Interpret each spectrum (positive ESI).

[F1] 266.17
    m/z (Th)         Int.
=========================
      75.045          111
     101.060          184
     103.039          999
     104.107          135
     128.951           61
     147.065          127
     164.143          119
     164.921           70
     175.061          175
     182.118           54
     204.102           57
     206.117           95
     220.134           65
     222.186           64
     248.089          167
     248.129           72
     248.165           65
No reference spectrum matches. Formula: undetermined. Low-mass fragments fit 164.143 C11H18N+, 147.065 C6H11O4+, 104.107 C5H14NO+, 103.039 C4H7O3+, 101.060 C5H9O2+, 75.045 C3H7O2+. Eluted at 0.7 min.

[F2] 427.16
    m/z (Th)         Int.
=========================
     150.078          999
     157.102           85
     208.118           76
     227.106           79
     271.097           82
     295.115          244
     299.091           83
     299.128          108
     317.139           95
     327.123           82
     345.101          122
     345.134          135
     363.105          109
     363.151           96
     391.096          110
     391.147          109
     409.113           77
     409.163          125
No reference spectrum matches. Formula: undetermined. Low-mass fragments fit 150.078 C6H8N5+. Eluted at 3.5 min.

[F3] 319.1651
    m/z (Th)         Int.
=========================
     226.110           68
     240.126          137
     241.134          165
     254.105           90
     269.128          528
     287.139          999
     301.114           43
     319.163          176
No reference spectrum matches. Formula: undetermined. Eluted at 4.7 min.

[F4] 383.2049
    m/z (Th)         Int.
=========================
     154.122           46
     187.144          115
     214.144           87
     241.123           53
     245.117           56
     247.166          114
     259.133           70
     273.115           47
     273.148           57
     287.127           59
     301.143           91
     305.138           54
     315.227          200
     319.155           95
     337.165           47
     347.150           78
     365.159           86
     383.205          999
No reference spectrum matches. Formula: undetermined. Low-mass fragments fit 154.122 C9H16NO+. Eluted at 5.8 min.

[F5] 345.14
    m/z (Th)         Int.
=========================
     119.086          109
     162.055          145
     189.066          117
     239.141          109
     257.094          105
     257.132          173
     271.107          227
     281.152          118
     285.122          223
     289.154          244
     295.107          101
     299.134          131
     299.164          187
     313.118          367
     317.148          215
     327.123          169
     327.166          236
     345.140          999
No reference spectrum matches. Formula: undetermined. Low-mass fragments fit 119.086 C9H11+. Eluted at 5.9 min.

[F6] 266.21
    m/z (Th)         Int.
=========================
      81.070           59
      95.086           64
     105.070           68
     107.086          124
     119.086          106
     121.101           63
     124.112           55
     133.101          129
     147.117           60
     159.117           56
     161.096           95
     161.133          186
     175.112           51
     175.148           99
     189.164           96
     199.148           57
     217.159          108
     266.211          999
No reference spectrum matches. Formula: undetermined. Low-mass fragments fit 161.133 C12H17+, 147.117 C11H15+, 124.112 C8H14N+, 121.101 C9H13+, 119.086 C9H11+, 107.086 C8H11+, 105.070 C8H9+, 95.086 C7H11+, 81.070 C6H9+. Eluted at 6.4 min.

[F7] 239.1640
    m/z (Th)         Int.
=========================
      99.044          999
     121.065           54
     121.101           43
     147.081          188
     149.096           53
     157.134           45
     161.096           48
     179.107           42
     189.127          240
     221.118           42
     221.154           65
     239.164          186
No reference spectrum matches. Formula: undetermined. Low-mass fragments fit 149.096 C10H13O+, 121.065 C8H9O+, 99.044 C5H7O2+. Eluted at 6.8 min.

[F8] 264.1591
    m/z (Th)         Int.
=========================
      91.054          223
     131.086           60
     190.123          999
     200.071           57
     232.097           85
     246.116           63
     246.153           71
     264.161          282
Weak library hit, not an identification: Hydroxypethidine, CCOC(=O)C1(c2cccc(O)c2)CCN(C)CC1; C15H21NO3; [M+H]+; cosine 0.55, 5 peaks. Formula: undetermined. Low-mass fragments fit 131.086 C10H11+, 91.054 C7H7+. Possible markers: 91.054 (benzyl or tropylium). Eluted at 6.9 min.

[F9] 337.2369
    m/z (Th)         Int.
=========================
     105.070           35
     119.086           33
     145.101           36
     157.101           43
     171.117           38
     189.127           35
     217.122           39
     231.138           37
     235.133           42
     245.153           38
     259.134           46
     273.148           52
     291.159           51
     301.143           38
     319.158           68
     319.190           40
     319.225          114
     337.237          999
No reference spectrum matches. Formula: undetermined. Low-mass fragments fit 119.086 C9H11+, 105.070 C8H9+. Eluted at 7.5 min.

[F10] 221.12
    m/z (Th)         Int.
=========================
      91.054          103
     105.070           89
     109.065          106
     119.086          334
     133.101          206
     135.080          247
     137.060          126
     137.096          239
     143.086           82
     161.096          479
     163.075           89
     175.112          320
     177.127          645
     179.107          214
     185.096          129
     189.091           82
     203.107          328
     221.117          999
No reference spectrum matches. Formula: undetermined. Eluted at 7.8 min.

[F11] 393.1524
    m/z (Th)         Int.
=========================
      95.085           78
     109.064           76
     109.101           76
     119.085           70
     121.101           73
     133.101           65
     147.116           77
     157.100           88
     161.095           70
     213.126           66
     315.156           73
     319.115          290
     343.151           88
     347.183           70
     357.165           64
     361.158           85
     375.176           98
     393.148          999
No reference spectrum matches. Formula: undetermined. Low-mass fragments fit 119.085 C9H11+, 109.101 C8H13+, 95.085 C7H11+. Eluted at 8.4 min.

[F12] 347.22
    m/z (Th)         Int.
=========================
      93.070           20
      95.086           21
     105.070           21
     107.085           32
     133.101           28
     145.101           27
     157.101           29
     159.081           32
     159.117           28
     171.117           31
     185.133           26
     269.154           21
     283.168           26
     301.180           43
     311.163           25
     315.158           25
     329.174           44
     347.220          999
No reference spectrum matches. Formula: undetermined. Low-mass fragments fit 171.117 C13H15+, 107.085 C8H11+, 105.070 C8H9+, 95.086 C7H11+, 93.070 C7H9+. Eluted at 8.9 min.

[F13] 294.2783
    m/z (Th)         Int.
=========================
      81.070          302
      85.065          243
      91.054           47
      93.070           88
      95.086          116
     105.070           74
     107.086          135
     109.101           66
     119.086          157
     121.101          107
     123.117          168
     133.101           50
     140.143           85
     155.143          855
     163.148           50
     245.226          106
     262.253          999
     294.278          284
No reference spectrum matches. Formula: undetermined. Low-mass fragments fit 155.143 C10H19O+, 140.143 C9H18N+, 123.117 C9H15+, 121.101 C9H13+, 109.101 C8H13+, 107.086 C8H11+, 95.086 C7H11+, 93.070 C7H9+, 85.065 C5H9O+, 81.070 C6H9+. Eluted at 9.1 min.

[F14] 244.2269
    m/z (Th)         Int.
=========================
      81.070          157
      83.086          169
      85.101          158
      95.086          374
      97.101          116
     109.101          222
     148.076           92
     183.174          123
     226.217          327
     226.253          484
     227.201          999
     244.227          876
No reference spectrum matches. Formula: undetermined. Low-mass fragments fit 97.101 C7H13+, 85.101 C6H13+, 83.086 C6H11+. Eluted at 9.8 min.

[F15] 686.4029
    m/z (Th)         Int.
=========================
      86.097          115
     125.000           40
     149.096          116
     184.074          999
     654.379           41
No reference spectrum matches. Formula: undetermined. Low-mass fragments fit 149.096 C10H13O+, 86.097 C5H12N+. Eluted at 10.2 min.

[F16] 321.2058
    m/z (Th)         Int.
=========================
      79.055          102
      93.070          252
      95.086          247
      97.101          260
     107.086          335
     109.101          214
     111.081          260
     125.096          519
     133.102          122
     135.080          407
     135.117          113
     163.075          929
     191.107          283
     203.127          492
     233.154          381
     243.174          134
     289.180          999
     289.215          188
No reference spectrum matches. Formula: undetermined. Low-mass fragments fit 135.117 C10H15+, 135.080 C9H11O+, 125.096 C8H13O+, 111.081 C7H11O+, 109.101 C8H13+, 107.086 C8H11+, 97.101 C7H13+, 95.086 C7H11+, 93.070 C7H9+, 79.055 C6H7+. Eluted at 10.9 min.

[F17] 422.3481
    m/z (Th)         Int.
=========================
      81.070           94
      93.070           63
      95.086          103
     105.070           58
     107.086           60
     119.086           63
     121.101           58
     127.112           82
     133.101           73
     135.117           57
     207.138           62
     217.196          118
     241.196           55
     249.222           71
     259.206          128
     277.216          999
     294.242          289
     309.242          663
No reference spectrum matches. Formula: undetermined. Low-mass fragments fit 135.117 C10H15+, 127.112 C8H15O+, 121.101 C9H13+, 119.086 C9H11+, 107.086 C8H11+, 105.070 C8H9+, 95.086 C7H11+, 93.070 C7H9+, 81.070 C6H9+. Eluted at 11.1 min.

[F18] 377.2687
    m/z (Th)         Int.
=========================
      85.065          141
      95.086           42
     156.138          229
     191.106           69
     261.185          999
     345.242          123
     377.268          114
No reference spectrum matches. Formula: undetermined. Low-mass fragments fit 156.138 C9H18NO+, 85.065 C5H9O+. Eluted at 11.3 min.

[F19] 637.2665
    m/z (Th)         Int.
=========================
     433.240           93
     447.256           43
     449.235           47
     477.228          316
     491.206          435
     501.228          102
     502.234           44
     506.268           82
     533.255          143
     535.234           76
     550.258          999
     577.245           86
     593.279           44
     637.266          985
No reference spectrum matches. Formula: undetermined. Eluted at 11.5 min.

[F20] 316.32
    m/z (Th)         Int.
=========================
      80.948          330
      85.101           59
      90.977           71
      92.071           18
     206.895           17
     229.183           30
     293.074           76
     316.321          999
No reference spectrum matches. Formula: undetermined. Low-mass fragments fit 92.071 C3H10NO2+, 85.101 C6H13+. Eluted at 13.1 min.

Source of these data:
Source given for the study: environmental samples
MS platform: Q Exactive
Preparation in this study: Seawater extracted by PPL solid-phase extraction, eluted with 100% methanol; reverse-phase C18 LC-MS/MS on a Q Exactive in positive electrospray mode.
Sample: extract: PPL solid-phase extraction, methanol elution; method: C18 reverse phase, positive ESI, Q Exactive; latitude and longitude as deposited: 34.85 N, 121.41 W; material: seawater dissolved organic matter
Study: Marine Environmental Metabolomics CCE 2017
